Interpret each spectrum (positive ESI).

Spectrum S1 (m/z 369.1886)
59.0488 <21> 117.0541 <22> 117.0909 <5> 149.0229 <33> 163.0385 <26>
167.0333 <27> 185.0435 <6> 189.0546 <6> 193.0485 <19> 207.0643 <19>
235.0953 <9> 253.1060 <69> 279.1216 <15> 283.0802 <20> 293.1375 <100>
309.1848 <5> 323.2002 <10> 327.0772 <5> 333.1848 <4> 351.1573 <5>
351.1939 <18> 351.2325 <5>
Ion C19H29O7+, likely [M+H]+ of C19H28O7; structure open. Confidence 0.75. It comes off at 12.8 min.
Peaks:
  293.1375 = C16H21O5+ (loss of C3H8O2)
  283.0802 = C13H15O7+ (loss of C6H14)
  279.1216 = C15H19O5+ (loss of C4H10O2)
  253.1060 = C13H17O5+
  235.0953 = C13H15O4+
  207.0643 = C11H11O4+
  193.0485 = C10H9O4+
  189.0546 = C11H9O3+
  185.0435 = C8H9O5+
  167.0333 = C8H7O4+
  163.0385 = C9H7O3+
  149.0229 = C8H5O3+
  117.0909 = C6H13O2+
  117.0541 = C5H9O3+
  59.0488 = C3H7O+

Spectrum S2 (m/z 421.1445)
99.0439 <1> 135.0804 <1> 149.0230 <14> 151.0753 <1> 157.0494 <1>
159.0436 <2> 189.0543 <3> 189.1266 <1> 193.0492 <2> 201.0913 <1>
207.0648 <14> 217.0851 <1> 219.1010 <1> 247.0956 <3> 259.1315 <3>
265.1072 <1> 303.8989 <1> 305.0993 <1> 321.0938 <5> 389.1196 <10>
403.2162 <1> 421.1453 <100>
Mass differences fit CH4O to 389.1196. Small ions: 157.0494 C7H9O4+, 151.0753 C9H11O2+, 99.0439 C5H7O2+. Candidate ion formulas, none certain: C19H26NaO9+ 0.37; C25H25O4S+ 0.18. It comes off at 13.0 min.

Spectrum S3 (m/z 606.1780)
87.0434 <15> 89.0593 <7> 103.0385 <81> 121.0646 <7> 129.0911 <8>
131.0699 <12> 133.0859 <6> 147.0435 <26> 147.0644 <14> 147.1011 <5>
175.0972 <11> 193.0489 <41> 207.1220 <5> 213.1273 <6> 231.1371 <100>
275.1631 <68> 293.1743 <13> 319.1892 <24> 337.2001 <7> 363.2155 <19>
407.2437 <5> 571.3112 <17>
Candidate ion formulas, none certain: C28H32NO14+ 0.61. If C28H32NO14+: fragment formulas: 319.1892 C19H27O4+, 293.1743 C17H25O4+, 275.1631 C17H23O3+, 231.1371 C15H19O2+, 213.1273 C15H17O+, 207.1220 C9H19O5+, 193.0489 C10H9O4+, 147.1011 C7H15O3+, 147.0644 C6H11O4+, 147.0435 C9H7O2+, 133.0859 C6H13O3+, 131.0699 C6H11O3+, 129.0911 C7H13O2+, 121.0646 C8H9O+, 103.0385 C4H7O3+, 89.0593 C4H9O2+, 87.0434 C4H7O2+. It comes off at 12.8 min.

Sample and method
Source given for the study: environmental samples
MS platform: LTQ Orbitrap Elite
This injection: extract: solid phase extraction, PPL 200 mg; material: bulk seawater dissolved organic matter
Title: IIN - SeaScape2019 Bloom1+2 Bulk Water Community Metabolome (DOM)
